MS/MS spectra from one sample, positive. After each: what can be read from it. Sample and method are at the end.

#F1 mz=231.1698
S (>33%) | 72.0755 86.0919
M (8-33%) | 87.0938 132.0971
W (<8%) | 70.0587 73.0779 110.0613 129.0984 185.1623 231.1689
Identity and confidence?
Likely formula C11H22N2O3 ([M+H]+, ion C11H23N2O3+). Some main peaks are unassigned, so the spectrum may be mixed. RT 1.5 min.

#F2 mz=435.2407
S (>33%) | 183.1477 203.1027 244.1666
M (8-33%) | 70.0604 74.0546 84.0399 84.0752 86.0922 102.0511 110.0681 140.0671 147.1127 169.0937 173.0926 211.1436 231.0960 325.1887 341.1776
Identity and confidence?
Reads as magnesium adduct ion (MgC15H38N3O8Na+). RT 3.0 min.

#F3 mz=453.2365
S (>33%) | 136.0728
M (8-33%) | 84.0764 86.0914 101.0627 110.0670 120.0797 [C8H10N+] 129.0968 137.0758 173.1267 [C8H17N2O2+] 253.1181 [C12H17N2O4+]
W (<8%) | 70.0634 84.0400 87.0507 119.0483 [C8H7O+] 201.1197 244.1671 255.1183 [C8H19N2O7+] 373.1772 [C20H25N2O5+]
Identity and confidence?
Tentatively CC(C)CC(NC(=O)C(N)CO)C(=O)NC(Cc1ccc(O)cc1)C(=O)NC(C)C(=O)O or a related isomer (C21H32N4O7, [M+H]+). Class: Polypeptides. RT 3.1 min.
Chance of each structure for C21H32N4O7 [M+H]+: CC(C)CC(NC(=O)C(N)CO)C(=O)NC(Cc1ccc(O)cc1)C(=O)NC(C)C(=O)O 21% | CCC(C)C(NC(=O)C(N)CO)C(=O)NC(Cc1ccc(O)cc1)C(=O)NC(C)C(=O)O (in silico) 5% | something else 74%

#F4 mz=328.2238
S (>33%) | 70.0597 215.1368 [C10H19N2O3+]
M (8-33%) | 84.0743 86.0916 120.0764 [C3H10N3O2+] 129.0990 136.0711 [C3H10N3O3+] 216.1395 229.1549 [C11H21N2O3+]
W (<8%) | 84.0392 91.0505 [C2H7N2O2+] 98.0522 102.0461 103.0521 137.0779 169.1326 [C9H17N2O+] 183.1447 241.1253
Identity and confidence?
Tentatively Ile-Pro-Val, CCC(C)C(N)C(=O)N1CCCC1C(=O)NC(C(=O)O)C(C)C or a related isomer (C16H29N3O4, [M+H]+). RT 3.3 min.
Chance of each structure for C16H29N3O4 [M+H]+: Ile-Pro-Val, CCC(C)C(N)C(=O)N1CCCC1C(=O)NC(C(=O)O)C(C)C 27% | Leu-Pro-Val, CC(C)CC(N)C(=O)N1CCCC1C(=O)NC(C(=O)O)C(C)C 13% | something else 60%

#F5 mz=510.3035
S (>33%) | 110.0668 223.1551 251.1474
M (8-33%) | 70.0596 86.0919 115.0816 120.0762 [C3H10N3O2+] 129.0983 136.0734 178.1320 [C10H16N3+] 201.1216 224.1572 242.1500 [C11H20N3O3+] 243.1353 361.1997 510.3062 [precursor]
W (<8%) | 170.0607 [C11H8NO+] 252.1527
Identity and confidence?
Likely formula C23H39N7O6 ([M+H]+, ion C23H40N7O6+). RT 3.4 min.

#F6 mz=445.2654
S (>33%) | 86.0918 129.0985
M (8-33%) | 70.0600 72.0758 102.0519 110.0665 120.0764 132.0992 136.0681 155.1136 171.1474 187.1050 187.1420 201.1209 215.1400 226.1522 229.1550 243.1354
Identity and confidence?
The ion is C20H37N4O7+. A better scan would help confirm this. RT 3.6 min.

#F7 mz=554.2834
S (>33%) | 173.1270 [C8H17N2O2+] 201.1218 [C9H17N2O3+]
M (8-33%) | 86.0915 116.0667 120.0773 [C3H10N3O2+] 161.0897 166.0840 171.0743 174.1279 189.0847 267.1314 270.1450 [C12H20N3O4+] 318.1438 [C16H20N3O4+]
W (<8%) | 129.0987 143.0775 249.1238 [C13H17N2O3+] 288.1541 [C12H22N3O5+] 336.1573 [C16H22N3O5+]
Annotation?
Likely formula C25H39N5O9 ([M+H]+, ion C25H40N5O9+). RT 3.7 min.
Chance of each structure for C25H39N5O9 [M+H]+: CC(C)CC(NC(=O)C(N)CO)C(=O)NC(CO)C(=O)NC(C(=O)NC(Cc1ccccc1)C(=O)O)C(C)O (in silico) 7% | CCC(C)C(NC(=O)C(N)CO)C(=O)NC(CO)C(=O)NC(C(=O)NC(Cc1ccccc1)C(=O)O)C(C)O (in silico) 4% | something else 89%

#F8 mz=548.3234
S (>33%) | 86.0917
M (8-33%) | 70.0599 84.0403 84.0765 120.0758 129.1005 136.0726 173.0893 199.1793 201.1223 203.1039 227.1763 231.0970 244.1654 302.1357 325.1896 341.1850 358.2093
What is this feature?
Ion formula probably C27H50NO8S+. This spectrum alone may not be enough to confirm it. Some main peaks are unassigned, so the spectrum may be mixed. RT 3.7 min.

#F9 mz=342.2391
S (>33%) | 229.1544 [C11H21N2O3+]
M (8-33%) | 70.0601 86.0921 110.0670 120.0759 [C3H10N3O2+] 183.1469 230.1595
W (<8%) | 84.0400 87.0941 112.0814 132.0987 185.1595 242.1937
Identity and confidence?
[M+H]+ of C17H31N3O4; probably diprotin A, CCC(C)C(N)C(=O)N1CCCC1C(=O)NC(C(=O)O)C(C)CC or a near isomer. RT 3.7 min.
Chance of each structure for C17H31N3O4 [M+H]+: diprotin A, CCC(C)C(N)C(=O)N1CCCC1C(=O)NC(C(=O)O)C(C)CC 20% | Leu-Pro-Ile, CCC(C)C(NC(=O)C1CCCN1C(=O)C(N)CC(C)C)C(=O)O 5% | Ile-Pro-Leu, CCC(C)C(N)C(=O)N1CCCC1C(=O)NC(CC(C)C)C(=O)O 5% | something else 70%

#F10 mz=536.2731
S (>33%) | 120.0776 201.0864 [C8H13N2O4+]
M (8-33%) | 86.0917 102.0496 121.0816 136.0728 143.1167 [C7H15N2O+] 159.0880 [C5H11N4O2+] 171.1107 177.1037 205.0944 215.1367 249.1232 [C13H17N2O3+] 277.1237 [C19H17O2+] 366.1672
W (<8%) | 103.0493 [C3H7N2O2+] 213.0868 [C9H13N2O4+] 301.1545 [C17H21N2O3+]
Best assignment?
Likely formula C25H37N5O8 ([M+H]+, ion C25H38N5O8+). RT 3.8 min.

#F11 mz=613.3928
S (>33%) | 86.0926 185.1632 187.1066 [C8H15N2O3+] 213.1584 [C11H21N2O2+]
M (8-33%) | 120.0780 186.1667 187.1392 214.1618 215.1381 [C10H19N2O3+] 288.1554 [C12H22N3O5+] 314.2103 [C20H28NO2+] 326.2427 [C17H32N3O3+] 427.2917
W (<8%) | 101.0682 129.0985 289.1609 327.2479 383.2350 [C16H35N2O8+]
What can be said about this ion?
Likely formula C29H52N6O8 ([M+H]+, ion C29H53N6O8+). Class: Polypeptides. RT 3.9 min.

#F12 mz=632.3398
S (>33%) | 86.0916 228.1339 [C10H18N3O3+] 287.1711 [C12H23N4O4+] 297.1561 315.1675 400.2555 428.2514
M (8-33%) | 171.1099 173.1245 199.1797 [C11H23N2O+] 269.1601 270.1467 316.1701 382.2449 383.2420 410.2394 513.3394 630.3786
What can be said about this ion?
Ion formula probably C30H46N7O8+. A better scan would help confirm this. RT 3.9 min.

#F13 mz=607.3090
S (>33%) | 86.0911 120.0775 157.1308 177.0993 185.1263 201.0863 205.0952 242.1488 [C11H20N3O3+] 263.1385 [C14H19N2O3+] 277.1190
M (8-33%) | 70.0598 102.0518 110.0691 219.0950 243.1538 249.1190 [C8H17N4O5+] 334.1402 [C16H20N3O5+] 361.2210
What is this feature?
Likely formula C28H42N6O9 ([M+H]+, ion C28H43N6O9+). RT 3.9 min.
Chance of each structure for C28H42N6O9 [M+H]+: CC(C)CC(NC(=O)C(C)N)C(=O)NCC(=O)NC(Cc1ccccc1)C(=O)NC(CCC(=O)O)C(=O)NC(C)C(=O)O (in silico) 11% | something else 89%

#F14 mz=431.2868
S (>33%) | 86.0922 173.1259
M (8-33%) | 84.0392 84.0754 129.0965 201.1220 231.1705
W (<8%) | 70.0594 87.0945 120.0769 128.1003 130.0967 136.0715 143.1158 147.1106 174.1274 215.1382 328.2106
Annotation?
Likely formula C20H38N4O6 ([M+H]+, ion C20H39N4O6+). RT 3.9 min.

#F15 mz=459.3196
S (>33%) | 86.0916 199.1798 [C11H23N2O+] 215.1397 [C10H19N2O3+] 227.1733 [C12H23N2O2+] 233.1494 [C10H21N2O4+]
M (8-33%) | 74.0551 132.0992 142.1195 187.1421 [C9H19N2O2+] 234.1524 243.1333 [C11H19N2O4+] 328.2228 [C16H30N3O4+]
W (<8%) | 84.0391 129.0979 152.1046 169.1348 188.1477 197.1270 [C10H17N2O2+]
What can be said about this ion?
Likely formula C22H42N4O6 ([M+H]+, ion C22H43N4O6+). RT 4.2 min.

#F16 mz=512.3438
S (>33%) | 86.0911 127.0839 143.1147 155.0791 171.1101 187.1415 268.1648 [C13H22N3O3+]
M (8-33%) | 70.0601 215.1384 [C10H19N2O3+] 233.1490 [C10H21N2O4+] 240.1705 [C12H22N3O2+] 284.2000 328.2232 [C16H30N3O4+]
W (<8%) | 169.1303 183.1120 [C9H15N2O2+] 211.1418 269.1736 353.2587 [C23H33N2O+]
What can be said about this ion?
Likely formula C25H45N5O6 ([M+H]+, ion C25H46N5O6+). RT 4.5 min.

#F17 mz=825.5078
S (>33%) | 284.1231 397.2076 486.2542
M (8-33%) | 70.0597 86.0926 120.0780 155.0795 187.1398 199.1805 [C11H23N2O+] 200.1829 227.1754 [C12H23N2O2+] 285.1224 369.2164 398.2122 487.2612 510.2881 599.3431
W (<8%) | 256.1273 [C11H18N3O4+]
Best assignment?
Ion formula probably C39H69N8O11+. RT 4.7 min.

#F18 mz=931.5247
S (>33%) | 159.0894 373.1895
M (8-33%) | 86.0918 120.0748 160.0914 187.0824 [C6H11N4O3+] 187.1048 272.1749 [C16H22N3O+] 287.1776 297.1563 300.1747 315.1652 374.1860 483.2461 486.2711 501.2493 559.3513 687.3436
What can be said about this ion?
Ion formula probably C44H71N10O12+. RT 5.0 min.

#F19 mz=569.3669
S (>33%) | 86.0913 129.0985 201.1217 [C9H17N2O3+] 229.1177 229.1544 [C11H21N2O3+] 242.1494 [C11H20N3O3+]
M (8-33%) | 70.0592 101.0659 131.1152 202.1273 214.1529 228.1718 230.1213 230.1561 342.2025 [C16H28N3O5+] 355.2351 [C17H31N4O4+] 440.3223 [C22H42N5O4+] 470.2625
What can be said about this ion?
Likely formula C27H48N6O7 ([M+H]+, ion C27H49N6O7+). RT 5.3 min.

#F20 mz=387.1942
S (>33%) | 175.0134 [C6H8O4P+] 331.1312 [C15H24O6P+]
M (8-33%) | 101.0546 231.0760 [C10H16O4P+] 275.0670 [C11H16O6P+] 332.1352
W (<8%) | 71.0441 83.0434 123.0793 [C8H11O+] 129.0663 139.0705 147.1134 176.0170 181.0263 181.0811 193.0244 [C6H10O5P+] 227.0426 387.1894 [precursor]
Best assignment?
Ion formula probably C19H32O6P+. RT 6.8 min.
Chance of each structure for C19H31O6P [M+H]+: CC(C)(C)c1ccc(OP2(=O)OCC(CO)(CO)CO2)c(C(C)(C)C)c1 (in silico) 18% | something else 82%

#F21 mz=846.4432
S (>33%) | 437.1947 [C26H29O6+]
M (8-33%) | 119.0824 135.0763 415.2143 438.1992
W (<8%) | 120.0851 281.1385 [C15H21O5+] 416.2161
Best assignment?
Ion formula probably C48H64NO12+. This ion alone may not settle the call. RT 6.9 min.

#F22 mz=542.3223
S (>33%) | 104.1019 184.0715 [C5H15NO4P+] 483.2465 [C25H40O7P+]
M (8-33%) | 86.0918 124.9966 146.9789 484.2527
W (<8%) | 81.0640 123.0364 166.0602 185.0790 [C9H13O4+] 258.1070 319.1958 337.2751 439.2202 485.2558 526.3319 542.3212 [precursor]
Annotation?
Probably LPC 20:5, C28H48NO7P, as [M+H]+. RT 7.5 min.

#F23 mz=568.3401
S (>33%) | 104.1030 184.0720 [C5H15NO4P+]
M (8-33%) | 86.0921 507.2490 568.3433 [precursor]
W (<8%) | 105.1062 123.0372 124.9934 137.0552 146.9820 166.0608 181.0803 185.0750 209.0770 237.1064 361.2694 508.2495 550.3251 [C30H49NO6P+]
Best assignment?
Probably LPC 22:6, C30H50NO7P, as [M+H]+. A better scan would help confirm this. RT 7.5 min.

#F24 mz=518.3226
S (>33%) | 104.1027 459.2491 [C21H41NaO7P+]
M (8-33%) | 86.0922 146.9795 184.0717 313.2745 [C19H37O3+] 314.2791 460.2510
W (<8%) | 71.0802 87.0936 105.1059 123.0372 315.2758 415.2189 416.2231 459.3169 461.2553 518.3223 [precursor]
What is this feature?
Probably LPC 16:0, C24H50NO7P, as [M+Na]+. RT 7.8 min.

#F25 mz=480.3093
S (>33%) | 339.2896 [C21H39O3+]
M (8-33%) | 104.1035 184.0721 [C5H15NO4P+] 308.2951 [C20H38NO+] 340.2921
W (<8%) | 86.0886 95.0820 97.0970 98.9799 109.0979 111.0761 121.1008 124.9972 135.1124 173.0176 265.2534 [C18H33O+] 309.3014 341.2968
Which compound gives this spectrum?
The ion is C23H47NO7P+. A better scan would help confirm this. RT 7.9 min.

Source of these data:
Species: Homo sapiens
Acquired on: maXis
Preparation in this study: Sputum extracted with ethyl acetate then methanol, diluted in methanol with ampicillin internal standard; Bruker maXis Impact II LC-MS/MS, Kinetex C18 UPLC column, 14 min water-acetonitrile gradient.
Sample: extract: ethyl acetate and methanol; material: sputum; method: Bruker maXis Impact II, C18 reversed-phase LC-MS/MS; clinical group: cystic fibrosis
Project: Longitudinal CF Sputum Samples
